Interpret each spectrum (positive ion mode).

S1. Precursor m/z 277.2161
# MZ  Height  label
67.0549  3  C5H7+
69.0706  2  C5H9+
81.0705  6  C6H9+
93.0703  5  C7H9+
95.0860  7  C7H11+
105.0702  2  C8H9+
107.0858  5  C8H11+
109.1015  5  C8H13+
119.0857  3  C9H11+
121.1014  6  C9H13+
123.0807  3  C8H11O+
123.1169  2  C9H15+
125.0962  2  C8H13O+
133.1012  3  C10H13+
135.1169  5  C10H15+
137.0961  2  C9H13O+
147.1168  3  C11H15+
149.1325  4  C11H17+
151.1117  3  C10H15O+
161.1325  2  C12H17+
163.1480  2  C12H19+
165.1273  3  C11H17O+
231.2107  4  C17H27+ (loss of CH2O2)
235.1691  2  C15H23O2+ (loss of C3H6)
241.1947  2
249.2211  14
259.2057  5  C18H27O+ (loss of H2O)
277.2161  100  C18H29O2+ (precursor)
Result: The ion is C18H29O2+. (p = 1.00). RT = 12.6 min

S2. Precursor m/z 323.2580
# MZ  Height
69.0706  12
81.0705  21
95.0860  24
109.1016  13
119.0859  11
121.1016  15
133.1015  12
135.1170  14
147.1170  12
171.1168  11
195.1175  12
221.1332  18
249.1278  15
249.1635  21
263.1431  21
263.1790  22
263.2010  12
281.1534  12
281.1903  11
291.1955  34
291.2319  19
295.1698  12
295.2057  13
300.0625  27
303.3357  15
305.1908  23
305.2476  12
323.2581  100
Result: The ion is C20H35O3+. RT = 12.7 min

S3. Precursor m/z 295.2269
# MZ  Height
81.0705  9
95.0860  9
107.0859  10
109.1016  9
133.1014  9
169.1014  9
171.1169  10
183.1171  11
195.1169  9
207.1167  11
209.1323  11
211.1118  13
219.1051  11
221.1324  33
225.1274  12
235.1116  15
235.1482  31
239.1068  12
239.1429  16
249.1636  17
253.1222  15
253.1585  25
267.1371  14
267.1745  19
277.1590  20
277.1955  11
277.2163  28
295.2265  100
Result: Tentative composition C18H31O3+. RT = 12.7 min

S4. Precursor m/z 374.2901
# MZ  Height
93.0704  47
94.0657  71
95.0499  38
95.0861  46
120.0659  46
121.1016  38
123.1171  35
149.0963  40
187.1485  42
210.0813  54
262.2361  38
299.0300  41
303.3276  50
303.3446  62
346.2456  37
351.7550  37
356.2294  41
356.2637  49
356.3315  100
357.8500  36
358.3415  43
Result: Tentative composition C20H40NO5+. Another ion of the same compound would help confirm this. RT = 12.7 min

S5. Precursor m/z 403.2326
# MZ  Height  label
57.0707  62  C4H9+
69.0706  53  C5H9+
81.0704  42  C6H9+
83.0860  52  C6H11+
95.0860  92  C7H11+
105.0703  46  C8H9+
107.0859  59  C8H11+
109.1017  43  C8H13+
121.1014  100  C9H13+
123.1172  47  C9H15+
131.0858  43  C10H11+
135.1171  54  C10H15+
147.1169  57  C11H15+
149.1329  41  C11H17+
157.1013  65  C12H13+
161.0962  45  C11H13O+
171.1171  50  C13H15+
175.1118  62  C12H15O+
185.0965  49  C13H13O+
187.1127  51  C13H15O+
187.1485  40  C14H19+
199.1119  43  C14H15O+
225.1270  60
227.1428  45
235.0519  59
261.1264  40
284.2663  45
303.3382  66
Result: Tentative composition C20H35O8+. (p = 0.59). RT = 12.7 min

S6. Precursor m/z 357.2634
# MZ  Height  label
81.0706  59  C6H9+
93.0705  45  C7H9+
107.0860  55  C8H11+
109.1017  65  C8H13+
119.0859  67  C9H11+
121.1016  67  C9H13+
131.0857  47  C10H11+
133.1016  44  C10H13+
135.1171  43  C10H15+
145.1015  50  C11H13+
149.0962  38  C10H13O+
157.1015  41  C12H13+
159.1171  55  C12H15+
161.0963  46  C11H13O+
171.1172  60  C13H15+
187.1486  43  C14H19+
195.1174  38  C15H15+
213.1279  41
223.1486  45
240.2323  43
296.2950  92
297.1853  43
303.3456  63
325.1800  46
325.2166  40
339.1964  44
339.2307  100
339.2690  41
Result: Tentative composition C20H37O5+. (p = 0.83). RT = 12.8 min.
Ranked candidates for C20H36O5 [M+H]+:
Lagochilin, CC1CCC2C(C)(CO)C(O)CCC2(C)C12CCC(CO)(CCO)O2: 21%
CC1CCC2C(C)(CO)C(O)CCC2(C)C12CCC(CO)CC(O)O2: 3%
none of these: 76%

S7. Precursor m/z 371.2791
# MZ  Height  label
81.0705  37  C6H9+
93.0703  25  C7H9+
95.0859  37  C7H11+
105.0702  27  C8H9+
107.0860  33  C8H11+
109.1015  39  C8H13+
119.0858  31  C9H11+
121.1013  33  C9H13+
123.1170  28  C9H15+
133.1013  49  C10H13+
145.1010  39  C11H13+
147.0805  28  C10H11O+
157.1011  29  C12H13+
159.1168  29  C12H15+
161.1327  29  C12H17+
171.1168  39  C13H15+
173.0963  28  C12H13O+
173.1326  29  C13H17+
187.1117  31  C13H15O+
201.1271  27
211.1479  27
225.1281  25
297.1850  29
311.2003  51
339.1945  54
353.2107  28
353.2473  50
371.2770  100  C21H39O5+ (precursor)
Result: Tentative composition C21H39O5+. The call may need more than this one scan. (p = 0.63). RT = 12.8 min

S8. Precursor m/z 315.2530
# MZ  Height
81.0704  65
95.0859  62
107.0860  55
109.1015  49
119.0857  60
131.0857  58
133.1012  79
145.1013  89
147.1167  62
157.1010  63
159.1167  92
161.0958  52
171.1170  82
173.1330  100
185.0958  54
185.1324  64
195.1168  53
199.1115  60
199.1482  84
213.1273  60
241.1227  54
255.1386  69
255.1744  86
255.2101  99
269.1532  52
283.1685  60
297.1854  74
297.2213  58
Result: C18H35O4+; most likely C18H34O4 as [M+H]+. No structure assigned. RT = 12.8 min

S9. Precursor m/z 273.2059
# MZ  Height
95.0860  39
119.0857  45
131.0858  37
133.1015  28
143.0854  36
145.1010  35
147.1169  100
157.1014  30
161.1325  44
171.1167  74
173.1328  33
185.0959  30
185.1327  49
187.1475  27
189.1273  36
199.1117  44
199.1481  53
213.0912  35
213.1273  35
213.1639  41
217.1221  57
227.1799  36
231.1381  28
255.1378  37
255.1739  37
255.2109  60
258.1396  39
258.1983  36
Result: Tentative composition C15H29O4+. RT = 12.8 min

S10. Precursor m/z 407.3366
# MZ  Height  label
57.0707  21  C4H9+
71.0863  27  C5H11+
81.0707  11  C6H9+
83.0862  9  C6H11+
85.1018  18  C6H13+
89.0603  100
107.0861  9  C8H11+
112.9415  6
119.0857  8  C9H11+
121.1018  8  C9H13+
123.0807  9  C8H11O+
130.0865  7
133.0860  48
133.1013  6  C10H13+
147.1170  9  C11H15+
159.1173  8  C12H15+
177.1127  10
195.1162  8
221.1334  7
221.9460  13
225.1276  11
239.1488  14  C10H23O6+
265.1583  8
295.1520  9
301.1793  7
301.1967  9
303.3414  20
305.9749  6
Result: [M+H]+ of C22H46O6; a weak lead is Laureth-5, CCCCCCCCCCCCOCCOCCOCCOCCOCCO or something close to it. Class: Organooxygen compounds. (p = 0.50). RT = 12.8 min.
Ranked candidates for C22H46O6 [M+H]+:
Laureth-5, CCCCCCCCCCCCOCCOCCOCCOCCOCCO: 35%
CCCCCCCCC(C)CCOCCOCCOCCOCCOCCO: 6%
none of these: 59%

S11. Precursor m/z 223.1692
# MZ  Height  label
81.0705  5  C6H9+
83.0496  3  C5H7O+
93.0703  4  C7H9+
95.0862  7  C7H11+
97.0653  7  C6H9O+
107.0859  6  C8H11+
109.1016  5  C8H13+
111.0807  3  C7H11O+
121.1015  8  C9H13+
125.0963  3  C8H13O+ (loss of C6H10O)
131.0857  3
135.0805  3  C9H11O+ (loss of C5H12O)
145.1011  3  C11H13+ (loss of C3H10O2)
149.0961  3  C10H13O+ (loss of C4H10O)
149.1326  4  C11H17+ (loss of C3H6O2)
163.1117  4  C11H15O+ (loss of C3H8O)
163.1479  4  C12H19+ (loss of C2H4O2)
167.0854  3
167.1068  6  C10H15O2+ (loss of C4H8)
181.1012  7
187.1480  4  C14H19+ (loss of 2 H2O)
193.1012  3
194.1088  4
195.1168  10
205.1587  4  C14H21O+ (loss of H2O)
208.0883  4
208.1249  9
223.1691  100  C14H23O2+ (precursor)
Result: Tentative composition C14H23O2+. (p = 0.75). RT = 12.8 min

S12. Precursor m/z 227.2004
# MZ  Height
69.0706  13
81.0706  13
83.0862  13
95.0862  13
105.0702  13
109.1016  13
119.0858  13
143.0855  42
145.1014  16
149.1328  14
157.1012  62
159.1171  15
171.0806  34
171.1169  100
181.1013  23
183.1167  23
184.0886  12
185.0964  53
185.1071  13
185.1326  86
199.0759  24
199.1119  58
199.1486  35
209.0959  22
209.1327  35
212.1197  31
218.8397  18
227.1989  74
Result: Tentative composition C14H27O2+. Another ion of the same compound would help confirm this. RT = 12.8 min

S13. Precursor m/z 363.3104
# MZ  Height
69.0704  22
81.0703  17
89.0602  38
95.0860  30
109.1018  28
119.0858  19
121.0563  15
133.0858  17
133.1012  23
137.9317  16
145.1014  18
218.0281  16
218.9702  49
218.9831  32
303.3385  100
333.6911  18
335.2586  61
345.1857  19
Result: By mass alone: 145.1014 C11H13+, 133.1012 C10H13+, 119.0858 C9H11+, 109.1018 C8H13+, 95.0860 C7H11+, 89.0602 C4H9O2+, 81.0703 C6H9+, 69.0704 C5H9+. Commonly read as 89.0602 (polyethylene glycol unit), though other structures fit. Formula: undetermined. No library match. RT = 12.8 min

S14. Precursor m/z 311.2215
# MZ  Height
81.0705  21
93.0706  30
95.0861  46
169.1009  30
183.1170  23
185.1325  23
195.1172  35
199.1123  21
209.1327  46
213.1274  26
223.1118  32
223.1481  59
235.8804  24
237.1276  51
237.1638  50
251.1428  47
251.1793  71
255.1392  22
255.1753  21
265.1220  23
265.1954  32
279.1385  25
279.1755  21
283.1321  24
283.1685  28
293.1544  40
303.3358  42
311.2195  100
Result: Tentative composition C18H31O4+. This scan alone may not settle the call. RT = 12.8 min

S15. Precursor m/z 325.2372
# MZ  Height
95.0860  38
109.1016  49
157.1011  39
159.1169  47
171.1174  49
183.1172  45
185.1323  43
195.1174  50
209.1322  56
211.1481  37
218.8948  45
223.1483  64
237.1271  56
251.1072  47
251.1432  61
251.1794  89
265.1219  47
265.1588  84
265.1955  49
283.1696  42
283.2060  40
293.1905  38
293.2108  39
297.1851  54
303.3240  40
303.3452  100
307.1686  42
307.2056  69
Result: Tentative composition C19H33O4+. This scan alone may not settle the call. RT = 12.9 min

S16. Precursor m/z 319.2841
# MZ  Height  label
67.0550  27  C5H7+
69.0707  43  C5H9+
81.0706  51  C6H9+
83.0863  30  C6H11+
93.0707  27  C7H9+
95.0862  75  C7H11+
107.0862  36  C8H11+
109.1018  72  C8H13+
121.1015  100  C9H13+
123.1176  37  C9H15+
133.1012  34  C10H13+
135.1172  60  C10H15+
137.0963  23  C9H13O+
137.1328  24  C10H17+
145.1013  24
147.1171  44  C11H15+
149.1328  44  C11H17+
159.1169  23
161.1326  30  C12H17+
163.1482  34  C12H19+
175.1122  24
175.1486  30  C13H19+
245.1909  25
249.1278  27
291.1752  25
301.2177  35
301.2536  38
303.3441  94
Result: C18H39O4+; most likely C18H38O4 as [M+H]+. No structure assigned. This scan alone may not settle the call. (p = 0.77). RT = 12.9 min

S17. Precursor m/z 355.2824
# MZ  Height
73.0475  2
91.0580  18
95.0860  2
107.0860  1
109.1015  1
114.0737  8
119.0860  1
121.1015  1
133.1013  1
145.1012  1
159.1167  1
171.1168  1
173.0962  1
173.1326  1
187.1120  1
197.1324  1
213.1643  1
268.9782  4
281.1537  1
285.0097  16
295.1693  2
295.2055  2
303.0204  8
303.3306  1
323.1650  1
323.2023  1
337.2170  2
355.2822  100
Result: By mass alone: 145.1012 C11H13+, 133.1013 C10H13+, 121.1015 C9H13+, 119.0860 C9H11+, 109.1015 C8H13+, 107.0860 C8H11+, 95.0860 C7H11+. Formula: undetermined. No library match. RT = 12.9 min

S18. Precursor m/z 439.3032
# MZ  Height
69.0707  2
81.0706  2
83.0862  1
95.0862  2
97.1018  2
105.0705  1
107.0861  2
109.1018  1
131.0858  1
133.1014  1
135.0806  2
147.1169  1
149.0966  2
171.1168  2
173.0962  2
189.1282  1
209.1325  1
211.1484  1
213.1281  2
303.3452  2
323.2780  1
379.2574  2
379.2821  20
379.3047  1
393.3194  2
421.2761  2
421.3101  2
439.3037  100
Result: Mass differences fit C2H4O2 to 379.2821. By mass alone: 171.1168 C13H15+, 149.0966 C10H13O+, 147.1169 C11H15+, 135.0806 C9H11O+, 133.1014 C10H13+, 131.0858 C10H11+, 109.1018 C8H13+, 107.0861 C8H11+, 105.0705 C8H9+, 97.1018 C7H13+, 95.0862 C7H11+, 83.0862 C6H11+, 81.0706 C6H9+, 69.0707 C5H9+. Formula: undetermined. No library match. RT = 12.9 min

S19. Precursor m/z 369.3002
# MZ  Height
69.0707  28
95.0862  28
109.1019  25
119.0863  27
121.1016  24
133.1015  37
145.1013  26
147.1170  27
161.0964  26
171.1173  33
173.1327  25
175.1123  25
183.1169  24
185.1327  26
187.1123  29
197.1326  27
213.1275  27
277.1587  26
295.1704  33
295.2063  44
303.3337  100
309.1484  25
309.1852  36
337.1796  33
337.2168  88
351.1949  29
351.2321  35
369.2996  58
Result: Tentative composition C22H41O4+. RT = 12.9 min

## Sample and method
Listed for the study as a whole: Synechococcus, environmental samples
Mass spectrometer: Orbitrap QExactive HF
Preparation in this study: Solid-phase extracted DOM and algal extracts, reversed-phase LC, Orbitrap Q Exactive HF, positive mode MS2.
Material: marine DOM
Project: DOM Interlab-LCMS 2021 - lab15
